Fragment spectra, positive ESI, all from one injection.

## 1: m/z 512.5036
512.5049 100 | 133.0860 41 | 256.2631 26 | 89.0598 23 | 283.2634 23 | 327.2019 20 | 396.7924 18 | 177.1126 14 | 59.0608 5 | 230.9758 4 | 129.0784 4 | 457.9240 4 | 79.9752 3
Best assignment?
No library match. No confident formula. By mass alone: 133.0860 C6H13O3+, 89.0598 C4H9O2+, 59.0608 C2H7N2+.

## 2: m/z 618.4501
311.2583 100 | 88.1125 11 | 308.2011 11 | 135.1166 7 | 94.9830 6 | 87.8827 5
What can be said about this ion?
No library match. No confident formula. By mass alone: 135.1166 C10H15+, 88.1125 C5H14N+.

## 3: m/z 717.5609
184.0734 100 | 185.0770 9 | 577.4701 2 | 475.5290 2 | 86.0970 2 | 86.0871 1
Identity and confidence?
Tentatively the lipid PC O-32:2 (C40H78NO7P, [M+H]+). The selected precursor is its M+1 isotope peak. Estimated probability 0.65.

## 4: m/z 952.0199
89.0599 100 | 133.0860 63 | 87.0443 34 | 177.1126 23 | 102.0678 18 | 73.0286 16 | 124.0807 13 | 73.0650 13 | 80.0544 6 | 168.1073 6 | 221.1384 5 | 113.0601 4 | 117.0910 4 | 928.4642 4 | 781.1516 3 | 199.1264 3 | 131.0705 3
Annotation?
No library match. No confident formula. By mass alone: 133.0860 C6H13O3+, 89.0599 C4H9O2+, 87.0443 C4H7O2+, 73.0650 C4H9O+, 73.0286 C3H5O2+.

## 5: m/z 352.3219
335.2948 100 <C22H39O2+ (NH3 lost)> | 95.0857 38 <C7H11+> | 81.0701 31 <C6H9+> | 109.1015 30 <C8H13+> | 123.1172 24 <C9H15+> | 352.3218 18 <C22H42NO2+ (precursor)> | 137.1326 14 <C10H17+> | 67.0545 8 <C5H7+> | 97.1015 8 <C7H13+> | 317.2830 7 <C22H37O+ (H2O + NH3 lost)> | 299.2726 6 <C22H35+ (2 H2O + NH3 lost)> | 141.1276 5 <C9H17O+> | 350.1285 4 | 83.0857 4 <C6H11+> | 135.1174 4 | 168.1098 4 | 121.1010 4 | 317.0402 4
Annotation?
C22H42NO2+; most likely C22H38O2 as [M+NH4]+. No structure assigned. Class: Fatty Acyls. Estimated probability 0.88.

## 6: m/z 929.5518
603.5349 100 <C39H71O4+> | 885.9219 11 | 339.2909 11 <C21H39O3+> | 584.6970 11 | 265.2520 11 <C18H33O+> | 153.8599 10 | 95.0860 10 <C7H11+> | 540.8141 10 | 220.7945 9 | 85.0316 7
Which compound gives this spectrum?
C45H87O15P2+; most likely C45H86O15P2 as [M+H]+. No structure assigned. Estimated probability 0.70.
Ranked candidates for C45H86O15P2 [M+H]+: CCCCCCCCC=CCCCCCCCC(=O)OCC(COP(=O)(O)OCC(O)COP(=O)(O)OCC(O)CO)OC(=O)CCCCCCCC=CCCCCCCCC (in silico), p=0.14; other, p=0.86

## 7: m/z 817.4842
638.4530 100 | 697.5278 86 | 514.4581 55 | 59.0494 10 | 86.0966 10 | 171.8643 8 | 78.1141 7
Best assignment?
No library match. No confident formula. By mass alone: 86.0966 C5H12N+, 59.0494 C3H7O+.

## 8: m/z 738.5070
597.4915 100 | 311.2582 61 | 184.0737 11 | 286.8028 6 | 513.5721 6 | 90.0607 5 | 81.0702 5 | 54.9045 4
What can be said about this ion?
Ion formula C41H73NO8P+; adduct and structure open.

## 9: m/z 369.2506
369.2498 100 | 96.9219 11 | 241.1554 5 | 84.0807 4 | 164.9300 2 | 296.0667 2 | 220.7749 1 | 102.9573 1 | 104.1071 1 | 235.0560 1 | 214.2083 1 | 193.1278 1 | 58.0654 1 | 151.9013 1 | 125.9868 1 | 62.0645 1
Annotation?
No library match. No confident formula. By mass alone: 104.1071 C5H14NO+, 84.0807 C5H10N+, 58.0654 C3H8N+.

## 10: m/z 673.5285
184.0736 100 <C5H15NO4P+> | 91.3668 7 | 86.0966 2 | 226.0546 2 | 123.5327 2
What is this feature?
Probably SM 32:2;O2, C37H73N2O6P, as [M+H]+. Estimated probability 0.88.

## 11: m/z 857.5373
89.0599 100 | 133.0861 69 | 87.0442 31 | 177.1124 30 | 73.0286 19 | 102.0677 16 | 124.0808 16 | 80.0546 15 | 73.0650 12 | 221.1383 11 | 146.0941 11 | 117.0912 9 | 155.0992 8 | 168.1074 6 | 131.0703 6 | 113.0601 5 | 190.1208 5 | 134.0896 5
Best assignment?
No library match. No confident formula. By mass alone: 133.0861 C6H13O3+, 131.0703 C6H11O3+, 117.0912 C6H13O2+, 113.0601 C6H9O2+, 89.0599 C4H9O2+, 87.0442 C4H7O2+, 73.0650 C4H9O+, 73.0286 C3H5O2+.

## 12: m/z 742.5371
184.0734 100 <C5H15NO4P+> | 528.7758 13 | 691.0276 3 | 206.2874 3 | 209.6464 3 | 97.1689 3
Which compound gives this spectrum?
C41H77NO8P+; most likely C41H76NO8P as [M+H]+. No structure assigned. Estimated probability 0.81.

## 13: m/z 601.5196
313.2739 100 <C19H37O3+> | 601.5208 66 <C39H69O4+ (precursor)> | 81.0701 29 <C6H9+> | 95.0858 25 <C7H11+> | 93.0701 19 <C7H9+> | 57.0703 19 <C4H9+> | 83.0858 18 <C6H11+> | 121.1019 17 <C9H13+> | 79.0545 9 <C6H7+> | 107.0856 8 <C8H11+> | 71.0857 8 <C5H11+> | 89.0597 8 | 133.0863 7 | 85.1012 7 <C6H13+> | 205.1955 6 <C15H25+> | 109.1013 6 <C8H13+> | 271.2424 6 <C20H31+> | 97.1013 6 <C7H13+>
Annotation?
C39H69O4+; most likely C39H70O5 as [M+H-H2O]+. No structure assigned. Class: Glycerolipids. Estimated probability 0.77.

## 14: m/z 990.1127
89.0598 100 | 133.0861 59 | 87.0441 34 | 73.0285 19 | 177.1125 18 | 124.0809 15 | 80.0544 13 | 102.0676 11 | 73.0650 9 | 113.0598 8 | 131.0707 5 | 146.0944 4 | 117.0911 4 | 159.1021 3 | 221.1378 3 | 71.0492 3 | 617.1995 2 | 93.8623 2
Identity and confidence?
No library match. No confident formula. By mass alone: 133.0861 C6H13O3+, 113.0598 C6H9O2+, 89.0598 C4H9O2+, 87.0441 C4H7O2+, 73.0650 C4H9O+, 73.0285 C3H5O2+.

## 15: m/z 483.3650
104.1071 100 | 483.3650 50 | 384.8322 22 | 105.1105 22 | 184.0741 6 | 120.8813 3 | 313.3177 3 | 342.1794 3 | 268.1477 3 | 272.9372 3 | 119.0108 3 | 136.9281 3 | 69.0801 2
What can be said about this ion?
C24H53NO6P+; most likely C24H52NO6P as [M+H]+. No structure assigned. Class: Glycerophospholipids. The selected precursor is its M+1 isotope peak. Estimated probability 0.79.

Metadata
Species: Homo sapiens
Acquired on: Thermo Q Exactive Orbitrap
This injection: method: positive polarity, reversed-phase C18; extract: butanol-methanol (1:1); strain: LNCaP AI; material: LNCaP AI cells; chromatography: Reversed phase; Acquity CSH C18 (100 x 2.1mm, 1.7um)
Title: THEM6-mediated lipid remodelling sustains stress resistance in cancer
